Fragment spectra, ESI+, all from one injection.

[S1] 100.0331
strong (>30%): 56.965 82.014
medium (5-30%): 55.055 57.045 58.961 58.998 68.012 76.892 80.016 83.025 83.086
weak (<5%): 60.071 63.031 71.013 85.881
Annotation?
Low-mass fragments fit 55.055 C4H7+. RT = 1.7 min

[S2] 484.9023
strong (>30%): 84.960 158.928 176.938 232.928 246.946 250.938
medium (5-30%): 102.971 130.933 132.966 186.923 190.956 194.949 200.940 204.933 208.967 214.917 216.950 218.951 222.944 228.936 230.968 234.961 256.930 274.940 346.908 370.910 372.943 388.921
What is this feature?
Reads as inorganic or metal-containing ion. RT = 1.8 min

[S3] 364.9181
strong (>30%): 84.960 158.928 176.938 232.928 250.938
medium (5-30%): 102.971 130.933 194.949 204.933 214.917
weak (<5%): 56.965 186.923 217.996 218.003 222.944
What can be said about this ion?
Reads as inorganic or metal-containing ion. RT = 2.0 min

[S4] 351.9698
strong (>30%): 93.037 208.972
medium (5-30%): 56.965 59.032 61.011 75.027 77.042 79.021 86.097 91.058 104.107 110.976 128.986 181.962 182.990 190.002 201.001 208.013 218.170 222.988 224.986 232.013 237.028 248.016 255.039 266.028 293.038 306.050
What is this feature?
Low-mass fragments fit 104.107 C5H14NO+, 86.097 C5H12N+. RT = 2.2 min

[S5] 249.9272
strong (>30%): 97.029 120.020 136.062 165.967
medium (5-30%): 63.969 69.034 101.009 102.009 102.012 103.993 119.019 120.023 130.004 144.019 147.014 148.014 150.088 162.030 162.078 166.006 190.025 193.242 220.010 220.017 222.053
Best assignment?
No annotation. RT = 2.2 min

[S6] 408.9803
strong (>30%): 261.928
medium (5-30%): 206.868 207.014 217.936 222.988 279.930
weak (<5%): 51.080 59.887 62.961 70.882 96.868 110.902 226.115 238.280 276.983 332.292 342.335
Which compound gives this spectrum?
Reads as inorganic or metal-containing ion. RT = 2.3 min

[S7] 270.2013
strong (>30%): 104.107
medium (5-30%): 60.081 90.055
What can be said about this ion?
Low-mass fragments fit 104.107 C5H14NO+, 60.081 C3H10N+. Commonly read as 104.107 (choline), though other structures fit. RT = 2.3 min

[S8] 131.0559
strong (>30%): 74.024 [C2H4NO2+] 87.056
medium (5-30%): 78.056 88.040 91.055 95.034 97.103 105.070 119.028
Annotation?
Tentatively 2-amino-3-azidopropanoic acid, [N-]=[N+]=NCC(N)C(=O)O (C3H6N4O2, [M+H]+). Class: Carboxylic acids and derivatives. RT = 2.4 min.
Structure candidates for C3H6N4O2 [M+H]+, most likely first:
- 0.55 2-amino-3-azidopropanoic acid, [N-]=[N+]=NCC(N)C(=O)O
- 0.45 none of these

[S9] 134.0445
strong (>30%): 74.024 [C2H4NO2+] 88.040 [C3H6NO2+]
medium (5-30%): 88.076
weak (<5%): 62.066 70.066 82.087 93.112 98.061 106.065 116.034 [C4H6NO3+] 134.045 [precursor]
What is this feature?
Tentatively Aspartic acid, NC(CC(=O)O)C(=O)O (C4H7NO4, [M+H]+). Class: Carboxylic acids and derivatives. RT = 2.4 min.
Structure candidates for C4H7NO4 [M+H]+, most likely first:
- 0.62 Aspartic acid, NC(CC(=O)O)C(=O)O
- 0.38 none of these

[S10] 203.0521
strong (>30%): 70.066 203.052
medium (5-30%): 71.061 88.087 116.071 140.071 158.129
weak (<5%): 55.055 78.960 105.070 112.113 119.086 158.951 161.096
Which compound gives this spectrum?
No annotation. RT = 2.4 min

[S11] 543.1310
strong (>30%): 381.079 [C15H18NaO10+] 543.132 [precursor]
weak (<5%): 74.052 78.956 93.917 116.986 122.007 132.958 235.242 249.051 368.907 400.848 541.197
What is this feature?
Ion formula probably C21H28NaO15+. RT = 2.5 min

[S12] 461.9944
strong (>30%): 72.081 [C4H10N+] 118.086 [C5H12NO2+] 219.986 382.039 [C11H21KNO7S2+]
medium (5-30%): 55.055 [C4H7+] 56.965 73.085 74.061 [C3H8NO+] 85.029 [C4H5O2+] 98.976 [H3O4S+] 116.986 119.090 120.066 [C4H10NO3+] 188.005 [C3H10NO4S2+] 191.830 217.018 [C8H9O5S+] 217.026 218.028 [C11H8NO2S+] 220.023 257.840 264.056 279.000 [C9H11O6S2+] 301.140 310.273 335.670 393.379 393.895 439.319
Best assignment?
Tentatively Glucoiberin, C[S+]([O-])CCCC(=NOS(=O)(=O)O)SC1OC(CO)C(O)C(O)C1O or a related isomer (C11H21NO10S3, [M+K]+). RT = 2.5 min.
Structure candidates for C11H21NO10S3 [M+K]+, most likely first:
- 0.35 Glucoiberin, C[S+]([O-])CCCC(=NOS(=O)(=O)O)SC1OC(CO)C(O)C(O)C1O
- 0.65 none of these

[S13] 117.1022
strong (>30%): 59.061 [C2H7N2+] 71.069 76.076 [C3H10NO+] 117.102 [precursor]
medium (5-30%): 58.066 [C3H8N+] 59.050 [C3H7O+] 69.034 70.066 [C4H8N+] 72.045 [C3H6NO+] 72.081 [C4H10N+] 84.960 94.037 100.076 [C5H10NO+] 115.054
Identity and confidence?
Ion formula C5H13N2O+; adduct and structure open. RT = 2.6 min

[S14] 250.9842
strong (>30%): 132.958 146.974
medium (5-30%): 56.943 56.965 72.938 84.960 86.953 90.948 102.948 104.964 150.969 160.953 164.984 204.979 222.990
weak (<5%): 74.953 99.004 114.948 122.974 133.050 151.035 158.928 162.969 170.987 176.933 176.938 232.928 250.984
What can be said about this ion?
Reads as inorganic or metal-containing ion. RT = 3.9 min

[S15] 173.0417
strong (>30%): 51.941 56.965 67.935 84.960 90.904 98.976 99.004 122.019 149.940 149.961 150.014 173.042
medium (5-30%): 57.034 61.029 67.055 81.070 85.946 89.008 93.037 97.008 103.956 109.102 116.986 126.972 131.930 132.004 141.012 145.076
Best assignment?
Low-mass fragments fit 61.029 C2H5O2+, 57.034 C3H5O+. RT = 4.0 min

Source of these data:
Organism: Arabidopsis thaliana
Mass spectrometer: Q Exactive
Study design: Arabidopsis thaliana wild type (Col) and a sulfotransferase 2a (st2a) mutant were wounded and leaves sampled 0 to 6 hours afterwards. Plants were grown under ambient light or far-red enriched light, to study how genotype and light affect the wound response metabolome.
Genotype: sulfotransferase 2a mutant
Extract: methanol-water (1:1)
Treatment: wounding
Time: 6 h after wounding
Material: leaves
Setting: far-red enriched light
Method: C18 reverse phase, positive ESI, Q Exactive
Dataset: Athaliana WT mutant 0-6h positive mode
Repository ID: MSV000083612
